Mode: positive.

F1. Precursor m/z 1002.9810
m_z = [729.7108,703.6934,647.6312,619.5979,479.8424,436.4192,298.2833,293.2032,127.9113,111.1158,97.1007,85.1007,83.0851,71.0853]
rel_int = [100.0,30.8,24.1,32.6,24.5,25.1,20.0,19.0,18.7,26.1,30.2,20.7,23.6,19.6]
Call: C65H128NO5+; most likely C65H124O5 as [M+NH4]+. No structure assigned. Estimated probability 0.74.
Peak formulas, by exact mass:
m/z 71.0853 C5H11+
m/z 83.0851 C6H11+
m/z 85.1007 C6H13+
m/z 97.1007 C7H13+
m/z 111.1158 C8H15+
m/z 619.5979 C41H79O3+
m/z 647.6312 C43H83O3+
m/z 703.6934 C47H91O3+
m/z 729.7108 C49H93O3+

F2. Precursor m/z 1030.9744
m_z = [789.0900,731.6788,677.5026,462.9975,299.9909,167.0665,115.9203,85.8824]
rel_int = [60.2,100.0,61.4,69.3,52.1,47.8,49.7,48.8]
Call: Tentative composition C66H128NO6+. Much of the strong signal is not assigned to this ion.

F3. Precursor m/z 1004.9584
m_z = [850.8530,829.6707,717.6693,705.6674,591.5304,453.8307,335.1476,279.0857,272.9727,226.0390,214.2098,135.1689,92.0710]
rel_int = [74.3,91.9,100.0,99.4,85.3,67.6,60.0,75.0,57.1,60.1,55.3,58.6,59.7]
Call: Composition C64H126NO6+; not identified further.

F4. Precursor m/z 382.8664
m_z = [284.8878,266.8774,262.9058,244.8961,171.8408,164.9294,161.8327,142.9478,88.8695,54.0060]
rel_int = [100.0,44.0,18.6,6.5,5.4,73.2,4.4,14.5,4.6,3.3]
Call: Reads as inorganic or metal-containing ion. Estimated probability 0.80.

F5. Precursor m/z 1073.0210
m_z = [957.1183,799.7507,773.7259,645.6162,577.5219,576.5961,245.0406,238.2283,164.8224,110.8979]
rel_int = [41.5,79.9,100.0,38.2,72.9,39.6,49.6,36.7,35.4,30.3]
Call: Tentative composition C69H134NO6+.

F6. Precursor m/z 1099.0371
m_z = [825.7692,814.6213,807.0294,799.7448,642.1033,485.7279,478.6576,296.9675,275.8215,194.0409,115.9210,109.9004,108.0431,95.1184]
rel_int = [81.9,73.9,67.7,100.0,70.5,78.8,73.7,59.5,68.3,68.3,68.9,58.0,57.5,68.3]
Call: Tentative composition C71H136NO6+. Much of the strong signal is not assigned to this ion.

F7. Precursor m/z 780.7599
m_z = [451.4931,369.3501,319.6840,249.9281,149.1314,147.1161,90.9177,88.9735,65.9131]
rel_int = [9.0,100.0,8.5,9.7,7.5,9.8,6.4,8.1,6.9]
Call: Probably CE 26:1, C53H94O2, as [M+NH4]+. Estimated probability 0.80.
Peak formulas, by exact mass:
m/z 147.1161 C11H15+
m/z 149.1314 C11H17+
m/z 369.3501 C27H45+

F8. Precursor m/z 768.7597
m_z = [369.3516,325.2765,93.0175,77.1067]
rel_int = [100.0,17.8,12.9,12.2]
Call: [M+NH4]+ of C52H94O2; probably SE 28:1/24:0, CCCCCCCCCCCCCCCCCCCCCCCC(=O)OC1CCC2(C)C(=CCC3C2CCC2(C)C(C(C)CCC(C)C(C)C)CCC32)C1 or a near isomer. Estimated probability 0.81.
Candidates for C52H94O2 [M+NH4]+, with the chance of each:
SE 28:1/24:0, CCCCCCCCCCCCCCCCCCCCCCCC(=O)OC1CCC2(C)C(=CCC3C2CCC2(C)C(C(C)CCC(C)C(C)C)CCC32)C1: 12%
CCCCCCCCCCCCCCCCCCCCCCC(=O)OC1CCC2(C)C(=CCC3C2CCC2(C)C(C(C)CCC(CC)C(C)C)CCC32)C1: 7%
CCCCCCCCCCCCCCCCCCCCCCCCC(=O)OC1CCC2(C)C(=CCC3C2CCC2(C)C(C(C)CCCC(C)C)CCC32)C1: 4%
CCCCCCCCCCCCCCCCCCCCCC=CC(=O)OC1CCC2(C)C(CCC3C2CCC2(C)C(C(C)CCC(C)C(C)C)CCC32)C1: 3%
something else: 74%
Peak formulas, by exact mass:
m/z 325.2765 C23H35N+•
m/z 369.3516 C27H45+

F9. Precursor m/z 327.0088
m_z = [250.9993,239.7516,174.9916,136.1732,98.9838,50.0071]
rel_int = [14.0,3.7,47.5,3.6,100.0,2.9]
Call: Tentative composition C9H19Cl3O4P+. Estimated probability 0.80.
Candidates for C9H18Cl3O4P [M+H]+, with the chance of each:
Tris(2-chloropropyl) phosphate, CC(Cl)COP(=O)(OCC(C)Cl)OCC(C)Cl: 39%
Tris(1-chloro-2-propyl)phosphate, CC(CCl)OP(=O)(OC(C)CCl)OC(C)CCl: 17%
bis(1-chloropropan-2-yl) 2-chloropropyl phosphate, CC(Cl)COP(=O)(OC(C)CCl)OC(C)CCl: 6%
1-chloropropan-2-yl bis(2-chloropropyl) phosphate, CC(Cl)COP(=O)(OCC(C)Cl)OC(C)CCl: 4%
Tris(3-chloropropyl) phosphate, O=P(OCCCCl)(OCCCCl)OCCCCl: 4%
something else: 30%

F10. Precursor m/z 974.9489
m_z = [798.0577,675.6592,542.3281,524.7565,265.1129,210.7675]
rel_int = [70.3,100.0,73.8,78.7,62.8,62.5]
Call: Tentative composition C63H124NO5+.

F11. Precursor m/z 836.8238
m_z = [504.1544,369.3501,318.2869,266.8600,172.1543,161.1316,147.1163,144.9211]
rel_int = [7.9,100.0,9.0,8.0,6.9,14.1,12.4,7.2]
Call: No formula scored well. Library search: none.

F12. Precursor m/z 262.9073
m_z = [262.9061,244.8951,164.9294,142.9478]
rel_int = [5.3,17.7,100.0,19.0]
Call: Reads as inorganic or metal-containing ion. Estimated probability 0.80.

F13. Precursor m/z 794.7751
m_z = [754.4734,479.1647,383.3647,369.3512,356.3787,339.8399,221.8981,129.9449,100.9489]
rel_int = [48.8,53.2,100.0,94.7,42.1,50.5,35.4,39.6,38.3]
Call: Tentative composition C54H100NO2+. Much of the strong signal is not assigned to this ion.

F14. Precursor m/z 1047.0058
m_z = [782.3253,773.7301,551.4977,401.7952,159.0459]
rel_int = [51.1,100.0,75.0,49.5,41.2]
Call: Tentative composition C67H132NO6+. Much of the strong signal is not assigned to this ion.

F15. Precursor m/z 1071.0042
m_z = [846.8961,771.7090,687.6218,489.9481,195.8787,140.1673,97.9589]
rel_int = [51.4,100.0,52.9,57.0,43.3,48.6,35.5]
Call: Tentative composition C69H132NO6+.

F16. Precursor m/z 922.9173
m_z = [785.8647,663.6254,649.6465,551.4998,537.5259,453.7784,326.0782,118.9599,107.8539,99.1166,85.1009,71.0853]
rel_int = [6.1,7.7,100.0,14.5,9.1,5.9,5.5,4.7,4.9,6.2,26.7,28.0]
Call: No formula scored well. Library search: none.

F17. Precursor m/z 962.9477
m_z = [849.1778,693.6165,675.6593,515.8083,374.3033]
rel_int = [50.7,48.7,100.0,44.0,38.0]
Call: Tentative composition C62H124NO5+. Much of the strong signal is not assigned to this ion.

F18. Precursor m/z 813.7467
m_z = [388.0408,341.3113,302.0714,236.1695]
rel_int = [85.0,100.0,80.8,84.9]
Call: Composition C55H98NaO2+; not identified further. Another ion of the same compound would help confirm this. Much of the strong signal is not assigned to this ion.

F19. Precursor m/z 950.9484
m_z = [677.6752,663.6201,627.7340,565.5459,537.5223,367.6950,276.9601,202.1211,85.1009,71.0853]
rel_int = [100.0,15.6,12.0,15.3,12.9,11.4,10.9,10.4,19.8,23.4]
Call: No formula scored well. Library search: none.

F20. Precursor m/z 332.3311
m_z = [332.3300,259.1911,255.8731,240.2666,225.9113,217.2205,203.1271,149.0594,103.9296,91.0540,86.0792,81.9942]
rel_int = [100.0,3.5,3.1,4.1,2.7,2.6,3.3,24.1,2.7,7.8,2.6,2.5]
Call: Composition C23H42N+; not identified further.

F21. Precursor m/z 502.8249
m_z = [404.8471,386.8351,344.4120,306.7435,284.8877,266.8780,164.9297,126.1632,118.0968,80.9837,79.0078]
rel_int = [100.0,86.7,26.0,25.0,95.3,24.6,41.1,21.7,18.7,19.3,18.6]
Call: Reads as inorganic or metal-containing ion. Estimated probability 0.80.

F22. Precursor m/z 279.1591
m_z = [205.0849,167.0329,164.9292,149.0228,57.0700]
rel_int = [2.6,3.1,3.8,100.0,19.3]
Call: [M+H]+ of C16H22O4; a weak lead is Dibutyl phthalate, CCCCOC(=O)c1ccccc1C(=O)OCCCC or something close to it. Estimated probability 0.55.
Candidates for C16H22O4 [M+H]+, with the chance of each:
Dibutyl phthalate, CCCCOC(=O)c1ccccc1C(=O)OCCCC: 55%
Diisobutyl phthalate, CC(C)COC(=O)c1ccccc1C(=O)OCC(C)C: 11%
something else: 34%
Peak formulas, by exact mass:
m/z 57.0700 C4H9+
m/z 149.0228 C8H5O3+

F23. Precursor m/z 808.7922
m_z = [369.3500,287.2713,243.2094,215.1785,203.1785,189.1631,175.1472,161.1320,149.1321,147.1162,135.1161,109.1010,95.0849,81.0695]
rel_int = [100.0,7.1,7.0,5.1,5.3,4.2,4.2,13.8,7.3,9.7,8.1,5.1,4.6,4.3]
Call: A weak lead: CE 28:1, C55H98O2, [M+NH4]+. Estimated probability 0.62.
Peak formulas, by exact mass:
m/z 81.0695 C6H9+
m/z 95.0849 C7H11+
m/z 109.1010 C8H13+
m/z 135.1161 C10H15+
m/z 147.1162 C11H15+
m/z 149.1321 C11H17+
m/z 161.1320 C12H17+
m/z 175.1472 C13H19+
m/z 189.1631 C14H21+
m/z 203.1785 C15H23+
m/z 215.1785 C16H23+
m/z 243.2094 C18H27+
m/z 287.2713 C21H35+
m/z 369.3500 C27H45+

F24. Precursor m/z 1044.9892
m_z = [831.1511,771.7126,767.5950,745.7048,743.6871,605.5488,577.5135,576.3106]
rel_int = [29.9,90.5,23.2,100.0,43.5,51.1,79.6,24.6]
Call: Tentative composition C67H130NO6+. This spectrum alone may not be enough to confirm it.

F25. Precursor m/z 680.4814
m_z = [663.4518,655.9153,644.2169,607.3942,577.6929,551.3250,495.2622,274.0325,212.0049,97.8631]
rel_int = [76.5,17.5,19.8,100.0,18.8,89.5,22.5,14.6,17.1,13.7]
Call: Tentative composition C42H67NO4P+. A better scan would help confirm this.

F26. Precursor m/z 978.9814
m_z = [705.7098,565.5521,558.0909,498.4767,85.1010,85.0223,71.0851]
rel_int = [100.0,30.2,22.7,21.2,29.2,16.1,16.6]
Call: No formula scored well. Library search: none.

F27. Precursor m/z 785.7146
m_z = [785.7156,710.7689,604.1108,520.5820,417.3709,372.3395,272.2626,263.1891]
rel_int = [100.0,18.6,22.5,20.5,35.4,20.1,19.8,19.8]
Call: Composition C53H94NaO2+; not identified further. Another ion of the same compound would help confirm this.

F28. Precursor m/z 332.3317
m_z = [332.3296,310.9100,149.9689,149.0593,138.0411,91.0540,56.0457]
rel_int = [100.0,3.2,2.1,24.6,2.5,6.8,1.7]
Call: Tentative composition C23H42N+. A better scan would help confirm this.

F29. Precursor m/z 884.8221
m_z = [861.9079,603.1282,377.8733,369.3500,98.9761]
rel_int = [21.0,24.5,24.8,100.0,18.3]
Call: Probably CE 34:5, C61H102O2, as [M+NH4]+. Estimated probability 0.81.
Peak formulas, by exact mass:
m/z 369.3500 C27H45+

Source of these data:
Source: Homo sapiens
MS platform: Thermo Q Exactive Orbitrap
Material: prostate cancer cells
Strain: CWR22res
Extract: butanol-methanol 1:1
Genotype: empty vector control
Run details: chromatography: Reversed phase; Acquity CSH C18 (100 x 2.1mm, 1.7um); condition: CWR22res_EV
Title: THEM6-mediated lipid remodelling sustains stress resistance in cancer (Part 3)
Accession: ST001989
